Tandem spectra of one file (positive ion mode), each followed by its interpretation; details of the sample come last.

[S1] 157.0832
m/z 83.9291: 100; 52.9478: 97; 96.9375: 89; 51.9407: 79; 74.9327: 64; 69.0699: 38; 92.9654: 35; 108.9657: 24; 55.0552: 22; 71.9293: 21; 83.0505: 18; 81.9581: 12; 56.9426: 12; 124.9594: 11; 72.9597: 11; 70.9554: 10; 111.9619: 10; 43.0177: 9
No confident match or formula. Observed at 712 s.

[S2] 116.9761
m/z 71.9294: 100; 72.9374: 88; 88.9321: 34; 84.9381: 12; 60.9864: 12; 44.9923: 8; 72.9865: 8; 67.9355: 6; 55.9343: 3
Reads as inorganic or metal-containing ion. (p = 0.80). Observed at 732 s.

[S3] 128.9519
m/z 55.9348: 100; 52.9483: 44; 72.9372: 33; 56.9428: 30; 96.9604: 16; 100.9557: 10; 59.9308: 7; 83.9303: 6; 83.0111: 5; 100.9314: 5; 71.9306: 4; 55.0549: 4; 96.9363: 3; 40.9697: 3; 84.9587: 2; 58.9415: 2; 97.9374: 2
Reads as inorganic or metal-containing ion. (p = 0.80). Observed at 724 s.

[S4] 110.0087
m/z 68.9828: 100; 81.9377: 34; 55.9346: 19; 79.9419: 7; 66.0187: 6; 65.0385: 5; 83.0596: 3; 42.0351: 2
Reads as inorganic or metal-containing ion. (p = 0.80). Observed at 715 s.

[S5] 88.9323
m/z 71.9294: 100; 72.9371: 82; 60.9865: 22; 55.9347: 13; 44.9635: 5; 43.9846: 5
Reads as inorganic or metal-containing ion. (p = 0.80). Observed at 679 s.

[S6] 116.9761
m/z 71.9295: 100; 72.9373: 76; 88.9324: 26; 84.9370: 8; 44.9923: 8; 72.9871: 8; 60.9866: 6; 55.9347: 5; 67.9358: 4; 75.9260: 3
Reads as inorganic or metal-containing ion. (p = 0.80). Observed at 664 s.

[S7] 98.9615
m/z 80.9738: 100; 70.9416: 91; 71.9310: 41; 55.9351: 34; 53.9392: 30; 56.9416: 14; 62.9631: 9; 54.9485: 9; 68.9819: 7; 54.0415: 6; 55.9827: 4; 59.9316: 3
Reads as inorganic or metal-containing ion. (p = 0.80). Observed at 734 s.

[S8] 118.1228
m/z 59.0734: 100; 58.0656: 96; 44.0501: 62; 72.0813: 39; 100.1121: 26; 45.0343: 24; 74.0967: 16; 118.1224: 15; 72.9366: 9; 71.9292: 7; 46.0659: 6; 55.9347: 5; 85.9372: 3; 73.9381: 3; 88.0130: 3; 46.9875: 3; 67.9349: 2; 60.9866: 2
[M+H]+ of C6H15NO, probably N,N-Diethylethanolamine, CCN(CC)CCO. Class: Organonitrogen compounds. (p = 0.80). Observed at 723 s.
Structure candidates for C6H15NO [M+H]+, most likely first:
- N,N-Diethylethanolamine, CCN(CC)CCO: 80%
- something else: 20%
Peaks:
- 44.0501 C2H6N+ (loss of C4H10O)
- 45.0343 C2H5O+ (loss of C4H11N)
- 46.0659 C2H8N+ (loss of C4H8O)
- 58.0656 C3H8N+ (loss of C3H8O)
- 72.0813 C4H10N+ (loss of C2H6O)
- 74.0967 C4H12N+ (loss of C2H4O)
- 100.1121 C6H14N+ (loss of H2O)
- 118.1224 C6H16NO+ (precursor)

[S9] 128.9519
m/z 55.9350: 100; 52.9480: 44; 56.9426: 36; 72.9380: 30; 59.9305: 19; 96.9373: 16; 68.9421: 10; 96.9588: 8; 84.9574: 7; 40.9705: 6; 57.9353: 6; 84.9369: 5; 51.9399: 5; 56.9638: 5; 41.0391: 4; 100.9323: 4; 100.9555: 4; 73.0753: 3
Reads as inorganic or metal-containing ion. (p = 0.80). Observed at 679 s.

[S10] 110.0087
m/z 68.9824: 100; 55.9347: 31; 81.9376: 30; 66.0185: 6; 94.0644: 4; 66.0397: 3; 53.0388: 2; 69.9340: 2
Reads as inorganic or metal-containing ion. (p = 0.80). Observed at 678 s.

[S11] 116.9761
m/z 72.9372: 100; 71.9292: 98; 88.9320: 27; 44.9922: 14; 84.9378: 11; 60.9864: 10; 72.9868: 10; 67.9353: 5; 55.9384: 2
Reads as inorganic or metal-containing ion. (p = 0.80). Observed at 697 s.

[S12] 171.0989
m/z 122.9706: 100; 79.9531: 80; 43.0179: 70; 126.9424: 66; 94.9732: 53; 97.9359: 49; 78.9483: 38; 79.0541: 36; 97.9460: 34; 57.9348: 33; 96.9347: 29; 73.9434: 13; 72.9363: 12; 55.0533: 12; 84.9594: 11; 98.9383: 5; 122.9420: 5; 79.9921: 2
Fragments with one fitting formula: 55.0533 C4H7+. Observed at 740 s.

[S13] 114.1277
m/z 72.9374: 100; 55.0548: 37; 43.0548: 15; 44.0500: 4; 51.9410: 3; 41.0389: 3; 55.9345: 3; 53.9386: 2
Ion formula C7H16N+; adduct and structure open. Much of the strong signal is not assigned to this ion. Observed at 681 s.

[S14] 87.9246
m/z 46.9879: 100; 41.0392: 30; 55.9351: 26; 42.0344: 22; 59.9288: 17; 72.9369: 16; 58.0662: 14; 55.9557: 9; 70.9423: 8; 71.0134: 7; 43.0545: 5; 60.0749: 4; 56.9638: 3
Reads as inorganic or metal-containing ion. A better scan would help confirm this. (p = 0.78). Observed at 706 s.

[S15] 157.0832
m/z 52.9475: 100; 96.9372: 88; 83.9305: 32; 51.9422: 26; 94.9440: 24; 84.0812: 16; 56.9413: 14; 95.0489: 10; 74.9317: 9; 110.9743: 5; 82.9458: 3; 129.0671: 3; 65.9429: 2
Reads as inorganic or metal-containing ion. (p = 0.80). Observed at 666 s.

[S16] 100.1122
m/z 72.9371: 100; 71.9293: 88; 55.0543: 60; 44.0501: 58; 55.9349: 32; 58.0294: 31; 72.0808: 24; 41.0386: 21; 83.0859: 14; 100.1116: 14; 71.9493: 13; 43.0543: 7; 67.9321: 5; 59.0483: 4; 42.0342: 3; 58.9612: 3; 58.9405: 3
C6H14N+; most likely C6H13N as [M+H]+. No structure assigned. Much of the strong signal is not assigned to this ion. Observed at 674 s.

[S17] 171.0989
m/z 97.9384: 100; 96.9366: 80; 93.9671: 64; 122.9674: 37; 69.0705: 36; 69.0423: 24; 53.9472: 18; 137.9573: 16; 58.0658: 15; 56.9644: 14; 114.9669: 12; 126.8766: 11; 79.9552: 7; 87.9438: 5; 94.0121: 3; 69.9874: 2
No confident match or formula. Observed at 705 s.

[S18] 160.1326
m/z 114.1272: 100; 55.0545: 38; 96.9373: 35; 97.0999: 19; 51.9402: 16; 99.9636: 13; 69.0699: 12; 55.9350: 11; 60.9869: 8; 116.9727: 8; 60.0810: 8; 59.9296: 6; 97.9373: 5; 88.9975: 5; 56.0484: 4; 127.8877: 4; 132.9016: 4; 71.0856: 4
Best ion formula, uncertain: C8H18NO2+. A better scan would help confirm this. (p = 0.83). Observed at 683 s.
Structure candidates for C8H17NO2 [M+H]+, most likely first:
- 2-aminooctanoic acid, CCCCCCC(N)C(=O)O: 20%
- N-(1-hydroxyheptan-2-yl)formamide, CCCCCC(CO)NC=O: 3%
- something else: 77%
Peaks:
- 55.0545 C4H7+
- 56.0484 C3H6N+
- 60.0810 C3H10N+
- 69.0699 C5H9+ (loss of C3H9NO2)
- 114.1272 C7H16N+ (loss of CH2O2)

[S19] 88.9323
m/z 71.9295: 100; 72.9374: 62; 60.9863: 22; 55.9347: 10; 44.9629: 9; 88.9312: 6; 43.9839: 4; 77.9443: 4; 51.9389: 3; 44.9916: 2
Reads as inorganic or metal-containing ion. (p = 0.80). Observed at 712 s.

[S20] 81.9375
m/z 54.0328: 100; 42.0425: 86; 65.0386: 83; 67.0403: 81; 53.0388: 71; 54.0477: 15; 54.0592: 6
No annotation. Observed at 710 s.

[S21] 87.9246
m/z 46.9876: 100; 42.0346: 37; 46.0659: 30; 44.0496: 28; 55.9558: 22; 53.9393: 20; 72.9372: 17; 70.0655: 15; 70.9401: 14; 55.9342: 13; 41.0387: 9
Reads as inorganic or metal-containing ion. (p = 0.80). Observed at 665 s.

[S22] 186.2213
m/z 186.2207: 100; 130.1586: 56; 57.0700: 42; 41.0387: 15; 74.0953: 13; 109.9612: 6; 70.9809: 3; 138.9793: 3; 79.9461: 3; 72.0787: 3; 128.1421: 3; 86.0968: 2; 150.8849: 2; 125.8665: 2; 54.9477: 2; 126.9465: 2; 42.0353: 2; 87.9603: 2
Best ion formula, uncertain: C12H28N+. The call may need more than this one scan. (p = 0.84). Observed at 701 s.
Peaks:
- 41.0387 C3H5+
- 57.0700 C4H9+
- 86.0968 C5H12N+
- 130.1586 C8H20N+ (loss of C4H8)
- 186.2207 C12H28N+ (precursor)

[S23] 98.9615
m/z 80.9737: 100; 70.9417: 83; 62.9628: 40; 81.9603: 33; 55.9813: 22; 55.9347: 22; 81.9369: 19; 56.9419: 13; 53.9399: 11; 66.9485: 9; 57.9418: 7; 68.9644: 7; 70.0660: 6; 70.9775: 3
Reads as inorganic or metal-containing ion. (p = 0.80). Observed at 676 s.

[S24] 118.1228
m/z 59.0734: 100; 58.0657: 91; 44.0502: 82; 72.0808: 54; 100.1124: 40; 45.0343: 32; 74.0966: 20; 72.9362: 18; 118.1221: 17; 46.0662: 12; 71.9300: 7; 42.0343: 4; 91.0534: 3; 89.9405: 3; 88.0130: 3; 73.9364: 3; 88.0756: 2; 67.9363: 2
[M+H]+ of C6H15NO, probably N,N-Diethylethanolamine, CCN(CC)CCO. Class: Organonitrogen compounds. (p = 0.80). Observed at 689 s.
Structure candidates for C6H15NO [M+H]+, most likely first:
- N,N-Diethylethanolamine, CCN(CC)CCO: 80%
- something else: 20%
Peaks:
- 42.0343 C2H4N+ (loss of C4H12O)
- 44.0502 C2H6N+ (loss of C4H10O)
- 45.0343 C2H5O+ (loss of C4H11N)
- 58.0657 C3H8N+ (loss of C3H8O)
- 72.0808 C4H10N+ (loss of C2H6O)
- 74.0966 C4H12N+ (loss of C2H4O)
- 100.1124 C6H14N+ (loss of H2O)
- 118.1221 C6H16NO+ (precursor)

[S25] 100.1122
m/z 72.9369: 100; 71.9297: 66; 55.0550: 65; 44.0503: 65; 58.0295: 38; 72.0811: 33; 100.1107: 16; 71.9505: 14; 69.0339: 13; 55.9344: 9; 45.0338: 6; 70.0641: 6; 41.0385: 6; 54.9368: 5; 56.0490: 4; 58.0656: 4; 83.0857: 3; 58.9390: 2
C6H14N+; most likely C6H13N as [M+H]+. No structure assigned. Much of the strong signal is not assigned to this ion. Observed at 724 s.

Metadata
Organism or sample type: Homo sapiens
Mass spectrometer: 6545 Q-TOF LC/MS
Study: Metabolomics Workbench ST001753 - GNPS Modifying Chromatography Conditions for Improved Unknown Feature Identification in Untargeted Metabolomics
